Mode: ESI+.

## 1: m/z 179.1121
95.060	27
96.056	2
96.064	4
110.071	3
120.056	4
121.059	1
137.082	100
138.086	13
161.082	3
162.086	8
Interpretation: Ion C8H12N5+, likely [M+H]+ of C8H11N5; structure open. The selected precursor is its M+1 isotope peak. Estimated probability 0.92. tR 0.3 min.

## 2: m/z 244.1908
81.070	17	C6H9+
83.086	16	C6H11+
95.085	12	C7H11+
97.101	17	C7H13+
107.086	13	C8H11+
113.035	35
163.148	23	C12H19+
180.175	32	C12H22N+
226.180	100	C13H24NO2+
227.184	23
Interpretation: Tentatively N-Undecanoylglycine, CCCCCCCCCCC(=O)NCC(=O)O or a related isomer (C13H25NO3, [M+H]+). Estimated probability 0.51. tR 0.6 min.
Chance of each structure for C13H25NO3 [M+H]+: 0.51 N-Undecanoylglycine, CCCCCCCCCCC(=O)NCC(=O)O | 0.49 something else

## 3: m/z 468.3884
89.060	100
133.086	67
177.112	12
199.054	7
283.175	37	C12H27O7+
327.212	6
449.936	8
Interpretation: Ion C24H54NO7+, likely [M+NH4]+ of C24H50O7; structure open. Class: Organooxygen compounds. Estimated probability 0.89. tR 0.7 min.
Chance of each structure for C24H50O7 [M+NH4]+: 0.15 Hexaethylene glycol monododecyl ether, CCCCCCCCCCCCOCCOCCOCCOCCOCCOCCO | 0.05 CCCCCCCCCCC(C)OCCOCCOCCOCCOCCOCCO (in silico) | 0.04 CCCCCCCC(CCCC)OCCOCCOCCOCCOCCOCCO | 0.76 something else

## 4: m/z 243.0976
81.034	4
83.086	2
99.044	9	C5H7O2+
110.024	3
117.055	16	C5H9O3+ from *C1CC(O)C(CO)O1
127.050	100	C5H7N2O2+ from *n1cc(C)c(=O)[nH]c1=O
128.054	8
163.148	3
180.175	5
226.180	20
Interpretation: [M+H]+ of C10H14N2O5, probably Thymidine, Cc1cn(C2CC(O)C(CO)O2)c(=O)[nH]c1=O. Estimated probability 0.84. tR 0.8 min.
Chance of each structure for C10H14N2O5 [M+H]+: 0.84 Thymidine, Cc1cn(C2CC(O)C(CO)O2)c(=O)[nH]c1=O | 0.04 CC=C1C(=O)NC(=O)N1C1CC(O)C(CO)O1 | 0.12 something else

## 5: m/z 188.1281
83.086	11	C6H11+
97.101	26	C7H13+
107.086	29	C8H11+
124.112	14	C8H14N+
125.096	34	C8H13O+
135.080	25	C9H11O+
142.123	20	C8H16NO+
153.091	16	C9H13O2+
170.118	100	C9H16NO2+
171.121	13
Interpretation: Tentatively 9-amino-9-oxononanoic acid, NC(=O)CCCCCCCC(=O)O (C9H17NO3, [M+H]+). Class: Fatty Acyls. Estimated probability 0.53. tR 0.8 min.
Chance of each structure for C9H17NO3 [M+H]+: 0.53 9-amino-9-oxononanoic acid, NC(=O)CCCCCCCC(=O)O | 0.07 8-amino-7-oxononanoic acid, CC(N)C(=O)CCCCCC(=O)O | 0.05 8-amino-2-methyl-8-oxooctanoic acid, CC(CCCCCC(N)=O)C(=O)O | 0.35 something else

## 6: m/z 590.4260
85.101	12	C6H13+
87.044	9	C4H7O2+
89.060	100
121.065	32	C8H9O+
133.086	67
165.091	14	C10H13O2+
177.112	15
247.206	11	C17H27O+
291.231	29	C19H31O2+
449.029	8
Interpretation: Tentatively CCCCCCCCCc1ccc(OCCOCCOCCOCCOCCOCCOCCOCCO)cc1 or a related isomer (C31H56O9, [M+NH4]+). Estimated probability 0.52. tR 0.9 min.
Chance of each structure for C31H56O9 [M+NH4]+: 0.30 CCCCCCCCCc1ccc(OCCOCCOCCOCCOCCOCCOCCOCCO)cc1 | 0.20 CCCCCCC(C)(C)c1ccc(OCCOCCOCCOCCOCCOCCOCCOCCO)cc1 | 0.50 something else

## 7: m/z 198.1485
98.096	13	C6H12N+
100.076	16	C5H10NO+
101.060	19	C5H9O2+
121.101	19	C9H13+
122.096	12	C8H12N+
123.080	100	C8H11O+
124.084	14
141.091	11	C8H13O2+
181.122	23	C11H17O2+
198.149	43	C11H20NO2+ (precursor)
Interpretation: Ion C11H20NO2+, likely [M+H]+ of C11H19NO2; structure open. Estimated probability 0.89. tR 2.2 min.

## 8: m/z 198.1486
100.075	15	C5H10NO+
116.094	3
121.101	6	C9H13+
122.105	3
123.080	100	C8H11O+
124.084	16
141.091	4
141.869	3
181.122	26	C11H17O2+
198.149	24	C11H20NO2+ (precursor)
Interpretation: Ion C11H20NO2+, likely [M+H]+ of C11H19NO2; structure open. Estimated probability 0.85. tR 2.6 min.

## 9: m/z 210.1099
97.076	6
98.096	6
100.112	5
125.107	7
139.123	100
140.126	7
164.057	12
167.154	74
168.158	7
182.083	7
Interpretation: Low-mass fragments fit 98.096 C6H12N+. Formula: undetermined. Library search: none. tR 3.2 min.

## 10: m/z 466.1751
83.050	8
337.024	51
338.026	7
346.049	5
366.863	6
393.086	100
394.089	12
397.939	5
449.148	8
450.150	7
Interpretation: Low-mass fragments fit 83.050 C5H7O+. Formula: undetermined. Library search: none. tR 3.3 min.

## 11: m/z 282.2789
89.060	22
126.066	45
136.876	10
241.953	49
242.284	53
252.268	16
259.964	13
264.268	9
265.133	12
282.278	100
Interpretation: The ion is C18H36NO+. This scan alone may not settle the call. tR 3.4 min.

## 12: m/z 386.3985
75.397	3
85.441	3
122.344	4
154.676	3
228.232	6	C14H30NO+
246.242	19	C14H32NO2+
386.400	100	C24H52NO2+ (precursor)
Interpretation: The ion is C24H52NO2+. Estimated probability 0.99. tR 3.5 min.

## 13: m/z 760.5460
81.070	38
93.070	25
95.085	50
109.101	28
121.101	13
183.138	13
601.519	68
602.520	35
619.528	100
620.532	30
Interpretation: Neutral losses: C2H8NO4P to 619.528. Low-mass fragments fit 121.101 C9H13+, 109.101 C8H13+, 95.085 C7H11+, 93.070 C7H9+, 81.070 C6H9+. Formula: undetermined. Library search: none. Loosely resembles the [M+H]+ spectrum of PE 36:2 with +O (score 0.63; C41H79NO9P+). tR 3.7 min.

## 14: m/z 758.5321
81.070	24	C6H9+
93.070	14	C7H9+
107.086	15	C8H11+
109.101	14	C8H13+
135.117	16	C10H15+
151.112	21	C10H15O+
277.216	61	C18H29O2+
599.503	22	C39H67O4+
617.514	100	C39H69O5+
618.517	60
Interpretation: Best ion formula, uncertain: C41H77NO9P+. Estimated probability 0.77. tR 3.8 min.

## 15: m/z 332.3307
91.054	42	C7H7+
121.065	9
121.999	5
138.102	5
168.159	5
240.269	26	C16H34N+
242.918	5
269.873	6
332.330	100	C23H42N+ (precursor)
Interpretation: Tentatively Benzyl-dimethyl-tetradecylammonium, CCCCCCCCCCCCCC[N+](C)(C)Cc1ccccc1 or a related isomer (C23H42N, [M]+). Class: Benzene and substituted derivatives. Estimated probability 0.62. tR 3.8 min.
Chance of each structure: 0.62 Benzyl-dimethyl-tetradecylammonium, CCCCCCCCCCCCCC[N+](C)(C)Cc1ccccc1 as [M]+ | 0.05 Piptamine(antibiotic), CCCCCCCCCCCCCCCN(C)Cc1ccccc1 as [M+H]+ | 0.05 N-benzylhexadecan-1-amine, CCCCCCCCCCCCCCCCNCc1ccccc1 as [M+H]+ | 0.28 something else

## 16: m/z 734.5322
81.070	12	C6H9+
83.085	6	C6H11+
93.070	6	C7H9+
95.086	29	C7H11+
109.101	22	C8H13+
334.158	5
417.021	5
547.344	6
575.505	100	C37H67O4+
576.507	62
Interpretation: Best ion formula, uncertain: C39H77NO9P+. Estimated probability 0.59. tR 3.8 min.

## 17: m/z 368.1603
101.060	19	C5H9O2+
119.050	6	C8H7O+
136.076	100	C8H10NO+
137.079	16
146.061	5	C9H8NO+
188.070	58	C11H10NO2+
189.075	7
205.097	23	C11H13N2O2+
324.326	17
368.161	9	C20H22N3O4+ (precursor)
Interpretation: Likely YW dipeptide, NC(Cc1ccc(O)cc1)C(=O)NC(Cc1c[nH]c2ccccc12)C(=O)O or a close isomer (C20H21N3O4, [M+H]+). Class: Carboxylic acids and derivatives. Estimated probability 0.72. tR 3.9 min.
Chance of each structure for C20H21N3O4 [M+H]+: 0.72 YW dipeptide, NC(Cc1ccc(O)cc1)C(=O)NC(Cc1c[nH]c2ccccc12)C(=O)O | 0.28 something else

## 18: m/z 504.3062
114.849	8
120.966	23
195.003	6	C3H9NaO6P+
279.839	6
341.305	33	C21H41O3+
342.306	11
443.252	40	C21H41NaO6P+
461.263	100	C21H43NaO7P+
462.269	37
504.305	12	C23H48NNaO7P+ (precursor)
Interpretation: A weak lead: LPE 18:0, C23H48NO7P, [M+Na]+. Estimated probability 0.64. tR 4.2 min.

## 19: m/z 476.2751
120.966	8
189.931	5
195.002	8	C3H9NaO6P+
249.060	10
250.064	11
313.273	25	C19H37O3+
415.222	26	C19H37NaO6P+
433.232	100	C19H39NaO7P+
434.234	22
476.273	20	C21H44NNaO7P+ (precursor)
Interpretation: A weak lead: LPE 16:0, C21H44NO7P, [M+Na]+. Estimated probability 0.60. tR 4.2 min.

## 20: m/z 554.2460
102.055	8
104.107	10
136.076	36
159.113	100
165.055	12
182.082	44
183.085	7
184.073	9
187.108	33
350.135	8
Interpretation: Low-mass fragments fit 159.113 C7H15N2O2+, 136.076 C8H10NO+, 104.107 C5H14NO+, 102.055 C4H8NO2+. Formula: undetermined. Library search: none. tR 5.2 min.

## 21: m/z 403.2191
141.055	3
161.092	11	C6H13N2O3+
169.133	4	C9H17N2O+
215.139	100	C10H19N2O3+
216.143	16
276.241	3
341.180	3
376.059	3
Interpretation: Ion C17H31N4O7+, likely [M+H]+ of C17H30N4O7; structure open. Class: Polypeptides. This scan alone may not settle the call. Estimated probability 0.85. tR 5.2 min.
Chance of each structure for C17H30N4O7 [M+H]+: 0.14 CC(C)CC(N)C(=O)NCC(=O)NC(CC(=O)O)C(=O)NC(C(=O)O)C(C)C (in silico) | 0.86 something else

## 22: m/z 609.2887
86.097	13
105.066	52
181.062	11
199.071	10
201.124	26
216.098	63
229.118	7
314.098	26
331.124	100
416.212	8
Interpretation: Low-mass fragments fit 105.066 C3H9N2O2+, 86.097 C5H12N+. Formula: undetermined. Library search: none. tR 5.3 min.

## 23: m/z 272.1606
116.071	5	C5H10NO2+
127.087	100	C6H11N2O+
155.082	53	C7H11N2O2+
215.140	29	C10H19N2O3+
226.154	6
272.159	18	C12H22N3O4+ (precursor)
Interpretation: Likely Gly-Pro-Val, CC(C)C(NC(=O)C1CCCN1C(=O)CN)C(=O)O or a close isomer (C12H21N3O4, [M+H]+). Class: Polypeptides. Estimated probability 0.74. tR 5.4 min.
Chance of each structure for C12H21N3O4 [M+H]+: 0.74 Gly-Pro-Val, CC(C)C(NC(=O)C1CCCN1C(=O)CN)C(=O)O | 0.26 something else

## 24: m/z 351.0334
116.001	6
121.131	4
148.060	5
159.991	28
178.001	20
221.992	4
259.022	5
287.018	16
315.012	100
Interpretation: Neutral losses: 2 H2O to 315.012, CH2O2 + H2O to 287.018. Ranked ion formulas (unconfirmed): C9H12N4O9P+ (94% of fragment height). If right, neutral C9H11N4O9P, [M+H]+. Under C9H12N4O9P+: fragments: 315.012 C9H8N4O7P+, 287.018 C8H8N4O6P+, 221.992 C4H5N3O6P+, 178.001 C3H5N3O4P+, 159.991 C3H3N3O3P+, 148.060 C5H10NO4+. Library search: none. tR 5.4 min.

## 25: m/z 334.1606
86.096	100	C5H12N+
201.123	6	C9H17N2O3+
203.067	8	C7H11N2O5+
213.941	25
221.076	12	C7H13N2O6+
224.950	5
229.118	22	C10H17N2O4+
270.891	24
288.897	7
301.292	6
Interpretation: Best ion formula, uncertain: C13H24N3O7+. Estimated probability 0.55. tR 5.6 min.
Chance of each structure for C13H23N3O7 [M+H]+: 0.13 Leu-Asp-Ser, CC(C)CC(N)C(=O)NC(CC(=O)O)C(=O)NC(CO)C(=O)O | 0.12 Ile-Asp-Ser, CCC(C)C(N)C(=O)NC(CC(=O)O)C(=O)NC(CO)C(=O)O | 0.04 Leu-Ser-Asp, CC(C)CC(N)C(=O)NC(CO)C(=O)NC(CC(=O)O)C(=O)O | 0.03 CNC(C(=O)NC(CC(=O)O)C(=O)NC(CO)C(=O)O)C(C)C (in silico) | 0.68 something else

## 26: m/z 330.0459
81.034	59	C5H5O+
134.032	100	C4H5N3NaO+
135.036	10
200.992	18	C5H7NaO5P+
330.047	9	C9H14N3NaO7P+ (precursor)
Interpretation: Tentatively 2'-deoxycytidine 5'-monophosphate, Nc1ccn(C2CC(O)C(COP(=O)(O)O)O2)c(=O)n1 (C9H14N3O7P, [M+Na]+). Class: Pyrimidine nucleotides. Estimated probability 0.64. tR 5.6 min.
Chance of each structure for C9H14N3O7P [M+Na]+: 0.64 2'-deoxycytidine 5'-monophosphate, Nc1ccn(C2CC(O)C(COP(=O)(O)O)O2)c(=O)n1 | 0.36 something else

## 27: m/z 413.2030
141.102	6	C7H13N2O+
143.924	3
169.097	12	C8H13N2O2+
184.074	4
187.108	100	C8H15N2O3+
188.111	12
199.108	20	C9H15N2O3+
209.092	4
227.103	13	C10H15N2O4+
245.113	3
Interpretation: Ion C18H29N4O7+, likely [M+H]+ of C18H28N4O7; structure open. Estimated probability 0.80. tR 6.0 min.
Chance of each structure for C18H28N4O7 [M+H]+: 0.09 CC(NC(=O)C1CCCN1C(=O)C(CCC(=O)O)NC(=O)C1CCCN1)C(=O)O (in silico) | 0.03 CC(NC(=O)C1CCCN1C(=O)C1CCCN1C(=O)C(N)CCC(=O)O)C(=O)O (in silico) | 0.88 something else

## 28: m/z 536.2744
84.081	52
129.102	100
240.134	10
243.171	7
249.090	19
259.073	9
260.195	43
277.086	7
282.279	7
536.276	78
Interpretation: Low-mass fragments fit 129.102 C6H13N2O+, 84.081 C5H10N+. Formula: undetermined. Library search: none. tR 6.7 min.

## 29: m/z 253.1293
93.863	5
110.071	68	C5H8N3+
156.077	100	C6H10N3O2+
157.080	9
235.119	56	C11H15N4O2+
236.122	10
253.129	24	C11H17N4O3+ (precursor)
Interpretation: Tentatively Histidylproline, NC(Cc1c[nH]cn1)C(=O)N1CCCC1C(=O)O or a related isomer (C11H16N4O3, [M+H]+). Estimated probability 0.52. tR 6.8 min.
Chance of each structure for C11H16N4O3 [M+H]+: 0.52 Histidylproline, NC(Cc1c[nH]cn1)C(=O)N1CCCC1C(=O)O | 0.03 Pro-His, O=C(O)C(Cc1cnc[nH]1)NC(=O)C1CCCN1 | 0.45 something else

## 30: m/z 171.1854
84.960	20
88.952	4
89.071	16
100.112	100	C6H14N+
101.115	11
102.970	3
113.107	3
142.146	17
147.992	2
171.186	7	C10H23N2+ (precursor)
Interpretation: Ion C10H23N2+, likely [M+H]+ of C10H22N2; structure open. Estimated probability 0.75. tR 9.2 min.

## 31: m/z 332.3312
91.054	54	C7H7+
149.060	7
170.930	5
240.268	32	C16H34N+
257.999	6
332.331	100	C23H42N+ (precursor)
Interpretation: Tentatively Benzyl-dimethyl-tetradecylammonium, CCCCCCCCCCCCCC[N+](C)(C)Cc1ccccc1 or a related isomer (C23H42N, [M]+). Class: Benzene and substituted derivatives. Estimated probability 0.63. tR 12.4 min.
Chance of each structure: 0.63 Benzyl-dimethyl-tetradecylammonium, CCCCCCCCCCCCCC[N+](C)(C)Cc1ccccc1 as [M]+ | 0.06 Piptamine(antibiotic), CCCCCCCCCCCCCCCN(C)Cc1ccccc1 as [M+H]+ | 0.04 N-benzylhexadecan-1-amine, CCCCCCCCCCCCCCCCNCc1ccccc1 as [M+H]+ | 0.27 something else

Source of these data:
Organism or sample type: Homo sapiens
Acquired on: Q Exactive
Study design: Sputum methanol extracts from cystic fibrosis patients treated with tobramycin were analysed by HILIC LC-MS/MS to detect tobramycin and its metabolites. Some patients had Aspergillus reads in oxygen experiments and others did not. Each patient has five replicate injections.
Treatment: tobramycin
Extract: methanol, then water/methanol 4:1
Material: sputum
Clinical group: cystic fibrosis
Method: HILIC positive DDA Q Exactive
Dataset: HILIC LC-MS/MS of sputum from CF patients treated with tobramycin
Tags: Cystic fibrosis, HILIC, Sputum
